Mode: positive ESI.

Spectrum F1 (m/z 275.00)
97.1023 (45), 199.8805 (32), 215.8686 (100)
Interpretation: Likely inorganic or metal-containing ion. A better scan would help confirm this. Elutes at 19.2 min.

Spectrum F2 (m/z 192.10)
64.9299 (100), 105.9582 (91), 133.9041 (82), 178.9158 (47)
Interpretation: Likely inorganic or metal-containing ion. A better scan would help confirm this. Elutes at 19.2 min.

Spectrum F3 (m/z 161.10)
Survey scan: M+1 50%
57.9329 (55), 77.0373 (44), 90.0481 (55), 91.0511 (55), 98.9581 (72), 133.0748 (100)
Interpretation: Likely inorganic or metal-containing ion. A better scan would help confirm this. Elutes at 19.2 min.

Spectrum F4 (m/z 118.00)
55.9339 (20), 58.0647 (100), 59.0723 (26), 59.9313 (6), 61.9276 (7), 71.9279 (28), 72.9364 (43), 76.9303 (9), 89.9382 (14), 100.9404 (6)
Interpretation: Likely inorganic or metal-containing ion. Elutes at 19.3 min.

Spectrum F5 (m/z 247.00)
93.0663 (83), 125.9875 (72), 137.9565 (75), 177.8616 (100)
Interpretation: Likely inorganic or metal-containing ion. A better scan would help confirm this. Elutes at 19.2 min.

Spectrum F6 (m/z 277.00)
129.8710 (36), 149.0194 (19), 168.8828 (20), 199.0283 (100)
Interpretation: Likely inorganic or metal-containing ion. A better scan would help confirm this. Elutes at 19.2 min.

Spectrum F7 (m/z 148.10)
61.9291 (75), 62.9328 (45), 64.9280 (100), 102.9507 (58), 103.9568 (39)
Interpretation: Likely inorganic or metal-containing ion. A better scan would help confirm this. Elutes at 19.2 min.

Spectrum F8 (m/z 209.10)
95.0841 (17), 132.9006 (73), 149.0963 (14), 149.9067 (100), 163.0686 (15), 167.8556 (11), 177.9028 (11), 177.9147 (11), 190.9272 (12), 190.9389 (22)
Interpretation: Likely inorganic or metal-containing ion. A better scan would help confirm this. Elutes at 19.2 min.

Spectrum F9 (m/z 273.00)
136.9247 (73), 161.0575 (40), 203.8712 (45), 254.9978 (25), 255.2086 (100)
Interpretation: Likely inorganic or metal-containing ion. A better scan would help confirm this. Elutes at 19.3 min.

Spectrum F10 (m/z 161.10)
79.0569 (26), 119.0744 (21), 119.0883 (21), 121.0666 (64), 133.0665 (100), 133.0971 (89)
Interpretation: Likely inorganic or metal-containing ion. A better scan would help confirm this. The spectrum may be mixed. Elutes at 19.3 min.

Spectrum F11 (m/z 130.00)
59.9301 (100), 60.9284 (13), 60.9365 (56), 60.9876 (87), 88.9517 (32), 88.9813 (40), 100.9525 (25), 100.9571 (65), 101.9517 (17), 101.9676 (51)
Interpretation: Likely inorganic or metal-containing ion. Elutes at 19.2 min.

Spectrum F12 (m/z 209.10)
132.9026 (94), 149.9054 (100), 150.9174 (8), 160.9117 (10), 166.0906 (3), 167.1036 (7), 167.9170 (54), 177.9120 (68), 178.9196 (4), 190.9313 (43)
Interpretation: Likely inorganic or metal-containing ion. Elutes at 19.2 min.

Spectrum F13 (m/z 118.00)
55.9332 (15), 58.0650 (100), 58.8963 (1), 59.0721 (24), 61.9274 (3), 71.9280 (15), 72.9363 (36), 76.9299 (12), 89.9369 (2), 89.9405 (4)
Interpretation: Likely inorganic or metal-containing ion. A better scan would help confirm this. Elutes at 19.2 min.

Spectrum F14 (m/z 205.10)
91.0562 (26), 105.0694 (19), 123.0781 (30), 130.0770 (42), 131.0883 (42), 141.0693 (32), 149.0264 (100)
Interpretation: Likely inorganic or metal-containing ion. A better scan would help confirm this. Elutes at 19.2 min.

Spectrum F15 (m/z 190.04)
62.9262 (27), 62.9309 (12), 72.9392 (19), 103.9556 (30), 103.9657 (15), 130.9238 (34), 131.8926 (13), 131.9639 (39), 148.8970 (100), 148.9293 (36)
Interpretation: Likely inorganic or metal-containing ion. Elutes at 19.3 min.

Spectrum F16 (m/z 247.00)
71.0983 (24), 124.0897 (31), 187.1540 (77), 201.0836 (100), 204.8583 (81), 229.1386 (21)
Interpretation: Likely inorganic or metal-containing ion. A better scan would help confirm this. Elutes at 19.2 min.

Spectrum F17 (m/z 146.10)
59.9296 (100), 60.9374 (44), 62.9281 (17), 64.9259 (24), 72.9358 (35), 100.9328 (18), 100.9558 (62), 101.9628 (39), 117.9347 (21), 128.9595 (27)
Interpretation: Likely inorganic or metal-containing ion. Elutes at 19.2 min.

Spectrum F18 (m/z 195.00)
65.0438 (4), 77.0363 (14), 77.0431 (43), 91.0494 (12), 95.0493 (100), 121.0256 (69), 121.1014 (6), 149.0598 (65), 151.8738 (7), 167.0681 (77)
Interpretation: Unassigned. Elutes at 19.2 min.

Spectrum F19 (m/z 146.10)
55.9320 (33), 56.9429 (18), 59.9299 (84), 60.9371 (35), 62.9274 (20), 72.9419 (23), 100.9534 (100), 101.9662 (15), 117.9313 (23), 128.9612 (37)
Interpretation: Likely inorganic or metal-containing ion. Elutes at 19.3 min.

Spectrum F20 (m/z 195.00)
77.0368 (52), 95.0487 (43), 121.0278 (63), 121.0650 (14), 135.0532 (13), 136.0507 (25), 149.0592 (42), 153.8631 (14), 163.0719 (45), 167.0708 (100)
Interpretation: Not annotated. Elutes at 19.2 min.

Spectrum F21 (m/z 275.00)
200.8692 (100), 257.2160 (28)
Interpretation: Likely inorganic or metal-containing ion. A better scan would help confirm this. Elutes at 19.2 min.

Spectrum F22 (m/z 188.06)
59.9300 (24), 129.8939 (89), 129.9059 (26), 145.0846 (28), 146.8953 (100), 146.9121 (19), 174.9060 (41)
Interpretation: Likely inorganic or metal-containing ion. Elutes at 19.3 min.

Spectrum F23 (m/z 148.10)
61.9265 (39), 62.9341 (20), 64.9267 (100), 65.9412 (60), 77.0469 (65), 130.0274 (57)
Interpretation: Likely inorganic or metal-containing ion. A better scan would help confirm this. Elutes at 19.3 min.

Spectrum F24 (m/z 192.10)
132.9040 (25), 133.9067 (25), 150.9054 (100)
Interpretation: Likely inorganic or metal-containing ion. A better scan would help confirm this. Elutes at 19.3 min.

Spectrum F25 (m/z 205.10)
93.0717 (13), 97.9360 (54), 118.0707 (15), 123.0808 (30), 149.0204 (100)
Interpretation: Likely inorganic or metal-containing ion. A better scan would help confirm this. Elutes at 19.3 min.

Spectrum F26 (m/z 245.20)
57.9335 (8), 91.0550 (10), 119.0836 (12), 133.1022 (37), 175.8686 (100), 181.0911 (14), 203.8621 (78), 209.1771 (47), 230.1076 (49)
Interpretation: Likely inorganic or metal-containing ion. A better scan would help confirm this. Elutes at 19.2 min.

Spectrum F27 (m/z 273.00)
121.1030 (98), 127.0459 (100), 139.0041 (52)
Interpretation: Likely inorganic or metal-containing ion. A better scan would help confirm this. Elutes at 19.2 min.

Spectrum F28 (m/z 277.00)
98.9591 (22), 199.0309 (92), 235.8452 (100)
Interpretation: Likely inorganic or metal-containing ion. A better scan would help confirm this. Elutes at 19.3 min.

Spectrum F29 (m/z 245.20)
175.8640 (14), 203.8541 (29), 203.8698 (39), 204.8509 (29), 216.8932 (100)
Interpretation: Likely inorganic or metal-containing ion. A better scan would help confirm this. Elutes at 19.2 min.

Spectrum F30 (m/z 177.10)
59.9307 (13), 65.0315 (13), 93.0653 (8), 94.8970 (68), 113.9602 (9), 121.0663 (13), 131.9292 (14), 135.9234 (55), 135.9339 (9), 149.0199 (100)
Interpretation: Likely inorganic or metal-containing ion. A better scan would help confirm this. Elutes at 19.2 min.

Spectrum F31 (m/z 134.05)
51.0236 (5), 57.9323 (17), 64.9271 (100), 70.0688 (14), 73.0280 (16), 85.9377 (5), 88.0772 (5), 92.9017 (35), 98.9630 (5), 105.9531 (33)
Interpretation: Likely inorganic or metal-containing ion. Elutes at 19.2 min.

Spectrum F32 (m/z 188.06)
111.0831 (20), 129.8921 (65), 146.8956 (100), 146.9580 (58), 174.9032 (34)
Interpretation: Likely inorganic or metal-containing ion. A better scan would help confirm this. Elutes at 19.2 min.

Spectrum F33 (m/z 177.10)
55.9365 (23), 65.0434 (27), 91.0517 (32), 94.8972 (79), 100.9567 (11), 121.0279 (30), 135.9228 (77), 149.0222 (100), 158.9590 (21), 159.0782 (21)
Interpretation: Likely inorganic or metal-containing ion. A better scan would help confirm this. Elutes at 19.3 min.

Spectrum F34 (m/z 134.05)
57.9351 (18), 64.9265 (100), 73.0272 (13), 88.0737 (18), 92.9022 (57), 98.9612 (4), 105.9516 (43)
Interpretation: Likely inorganic or metal-containing ion. Elutes at 19.3 min.

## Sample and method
Sample origin: Mus musculus
Acquired on: ABI Sciex 5600 TripleTOF
Preparation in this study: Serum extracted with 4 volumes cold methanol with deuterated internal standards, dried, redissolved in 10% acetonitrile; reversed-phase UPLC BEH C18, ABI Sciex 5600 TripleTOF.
Material: serum
Genotype: Ahr heterozygous (Ahr+/-)
Treatment: none (chow diet)
Run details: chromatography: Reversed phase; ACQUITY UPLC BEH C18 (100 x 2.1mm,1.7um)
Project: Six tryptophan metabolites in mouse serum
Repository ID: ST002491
